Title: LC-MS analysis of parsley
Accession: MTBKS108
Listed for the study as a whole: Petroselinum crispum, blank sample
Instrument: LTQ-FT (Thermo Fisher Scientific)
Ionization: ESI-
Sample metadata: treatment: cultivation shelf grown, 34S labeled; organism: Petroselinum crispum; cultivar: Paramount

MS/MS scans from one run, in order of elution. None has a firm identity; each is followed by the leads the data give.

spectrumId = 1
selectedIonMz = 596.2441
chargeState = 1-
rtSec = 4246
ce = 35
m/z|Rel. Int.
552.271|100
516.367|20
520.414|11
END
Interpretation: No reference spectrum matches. Formula candidates: C37H36F2NO2S- 0.08.

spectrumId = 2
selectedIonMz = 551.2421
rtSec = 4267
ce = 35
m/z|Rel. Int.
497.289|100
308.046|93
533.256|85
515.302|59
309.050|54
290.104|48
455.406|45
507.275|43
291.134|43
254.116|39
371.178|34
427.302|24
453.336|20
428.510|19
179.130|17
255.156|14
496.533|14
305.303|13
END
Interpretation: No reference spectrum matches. No formula scored well. Precursor loses C6H12O6 to 371.178.

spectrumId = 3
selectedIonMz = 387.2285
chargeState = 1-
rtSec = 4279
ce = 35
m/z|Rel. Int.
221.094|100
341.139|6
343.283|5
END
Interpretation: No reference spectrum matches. Formula candidates: C22H31N2O4- 0.68. Top candidate: [M-H]- of C22H32N2O4.

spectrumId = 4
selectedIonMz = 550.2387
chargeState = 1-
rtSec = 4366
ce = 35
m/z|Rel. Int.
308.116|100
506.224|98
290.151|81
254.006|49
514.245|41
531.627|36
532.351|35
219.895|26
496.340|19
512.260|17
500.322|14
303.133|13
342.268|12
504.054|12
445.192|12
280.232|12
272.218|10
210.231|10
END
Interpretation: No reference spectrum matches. Formula candidates: C20H45N3O8PS2- 0.19.

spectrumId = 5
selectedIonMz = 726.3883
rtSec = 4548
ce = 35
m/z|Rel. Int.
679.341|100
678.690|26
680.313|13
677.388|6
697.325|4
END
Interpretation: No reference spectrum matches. Formula candidates: C37H60NO11S- 0.19.

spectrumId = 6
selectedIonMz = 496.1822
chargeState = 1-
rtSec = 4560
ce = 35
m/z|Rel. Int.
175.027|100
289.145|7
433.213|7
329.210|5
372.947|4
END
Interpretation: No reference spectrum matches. No formula scored well.

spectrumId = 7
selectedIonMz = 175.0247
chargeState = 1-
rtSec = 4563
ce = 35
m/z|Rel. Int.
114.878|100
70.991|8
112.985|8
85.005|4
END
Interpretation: Ion formula probably C6H7O6-. Much of the strong signal is not assigned to this ion.

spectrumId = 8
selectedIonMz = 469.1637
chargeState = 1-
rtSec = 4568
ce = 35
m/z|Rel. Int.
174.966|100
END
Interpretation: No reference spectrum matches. Formula candidates: C23H30ClO8- 0.12.

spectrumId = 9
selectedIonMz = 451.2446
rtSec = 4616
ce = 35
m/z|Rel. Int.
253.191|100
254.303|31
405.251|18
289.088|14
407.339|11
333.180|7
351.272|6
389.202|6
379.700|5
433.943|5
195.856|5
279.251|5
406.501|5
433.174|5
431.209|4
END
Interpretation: Ion formula probably C23H35N2O7-. This ion alone may not settle the call. Confidence 0.71. The spectrum may be mixed.
Peak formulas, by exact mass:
  253.191 C14H25N2O2- (C9H10O5 lost)

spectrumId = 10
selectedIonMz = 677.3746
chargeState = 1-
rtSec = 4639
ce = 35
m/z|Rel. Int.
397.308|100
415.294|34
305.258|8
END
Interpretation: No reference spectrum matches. Formula candidates: C27H58N4O13P- 0.59.

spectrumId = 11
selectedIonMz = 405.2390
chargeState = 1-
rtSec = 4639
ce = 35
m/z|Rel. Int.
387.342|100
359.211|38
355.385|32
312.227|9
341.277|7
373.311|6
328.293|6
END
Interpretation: Ion formula C22H33N2O5-; adduct and structure open. A better scan would help confirm this. Much of the strong signal is not assigned to this ion.

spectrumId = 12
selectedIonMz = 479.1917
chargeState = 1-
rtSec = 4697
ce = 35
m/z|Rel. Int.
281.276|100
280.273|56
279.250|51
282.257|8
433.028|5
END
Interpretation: Ion formula probably C24H31O10-. Much of the strong signal is not assigned to this ion.

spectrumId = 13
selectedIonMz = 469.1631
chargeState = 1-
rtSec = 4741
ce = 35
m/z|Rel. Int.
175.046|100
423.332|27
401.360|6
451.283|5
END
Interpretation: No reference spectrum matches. Formula candidates: C22H25ClF3N4O2- 0.11.

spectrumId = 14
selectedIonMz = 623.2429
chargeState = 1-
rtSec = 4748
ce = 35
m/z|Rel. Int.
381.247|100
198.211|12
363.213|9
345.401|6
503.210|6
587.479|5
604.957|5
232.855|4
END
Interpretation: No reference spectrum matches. Formula candidates: C33H39N2O8S- 0.13.

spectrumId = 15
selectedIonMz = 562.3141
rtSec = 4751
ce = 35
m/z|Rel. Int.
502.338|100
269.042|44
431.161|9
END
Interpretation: Ion formula probably C27H49NO9P-. The spectrum may be mixed.

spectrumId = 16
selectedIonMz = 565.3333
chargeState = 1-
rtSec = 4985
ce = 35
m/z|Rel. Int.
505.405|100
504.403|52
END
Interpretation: Ion formula probably C27H51NO9P-. What was isolated is the M+1 isotope of that ion.

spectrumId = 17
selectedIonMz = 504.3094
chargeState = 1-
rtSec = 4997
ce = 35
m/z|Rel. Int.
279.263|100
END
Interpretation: Ion formula probably C25H47NO7P-. This ion alone may not settle the call.

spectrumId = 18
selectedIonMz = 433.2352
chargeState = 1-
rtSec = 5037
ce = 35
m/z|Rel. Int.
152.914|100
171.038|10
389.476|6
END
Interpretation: Ion formula probably C21H38O7P-. A better scan would help confirm this. Much of the strong signal is not assigned to this ion.

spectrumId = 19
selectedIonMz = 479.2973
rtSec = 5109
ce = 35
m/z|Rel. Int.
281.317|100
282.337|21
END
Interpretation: Ion formula probably C23H45NO7P-. What was isolated is the M+1 isotope of that ion.

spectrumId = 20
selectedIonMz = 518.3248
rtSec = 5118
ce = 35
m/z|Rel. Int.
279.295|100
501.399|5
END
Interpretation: Ion formula probably C26H49NO7P-. The spectrum may be mixed.

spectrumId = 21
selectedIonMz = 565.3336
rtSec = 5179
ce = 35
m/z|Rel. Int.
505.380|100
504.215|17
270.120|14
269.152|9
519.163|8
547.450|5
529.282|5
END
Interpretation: Ion formula probably C27H51NO9P-. What was isolated is the M+1 isotope of that ion.

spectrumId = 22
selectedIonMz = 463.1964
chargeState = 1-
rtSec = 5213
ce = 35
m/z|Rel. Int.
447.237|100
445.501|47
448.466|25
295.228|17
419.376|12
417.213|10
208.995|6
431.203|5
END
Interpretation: Ion formula probably C24H31O9-. This ion alone may not settle the call. Much of the strong signal is not assigned to this ion.

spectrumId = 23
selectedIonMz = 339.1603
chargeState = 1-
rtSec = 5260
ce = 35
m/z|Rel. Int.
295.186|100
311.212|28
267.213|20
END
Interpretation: Ion formula probably C21H23O4-. This ion alone may not settle the call. Much of the strong signal is not assigned to this ion.

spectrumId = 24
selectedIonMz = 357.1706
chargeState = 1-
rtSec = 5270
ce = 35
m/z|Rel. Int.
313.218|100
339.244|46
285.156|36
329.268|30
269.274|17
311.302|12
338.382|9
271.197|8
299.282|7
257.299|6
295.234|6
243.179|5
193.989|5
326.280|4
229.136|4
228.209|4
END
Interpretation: Ion formula probably C21H25O5-. A better scan would help confirm this. Much of the strong signal is not assigned to this ion.

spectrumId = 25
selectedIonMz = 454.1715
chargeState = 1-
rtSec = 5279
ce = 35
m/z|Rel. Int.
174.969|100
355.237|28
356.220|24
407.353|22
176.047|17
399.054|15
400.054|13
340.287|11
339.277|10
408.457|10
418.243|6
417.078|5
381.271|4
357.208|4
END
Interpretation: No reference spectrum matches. Formula candidates: C17H34N3O5P2S- 0.19.
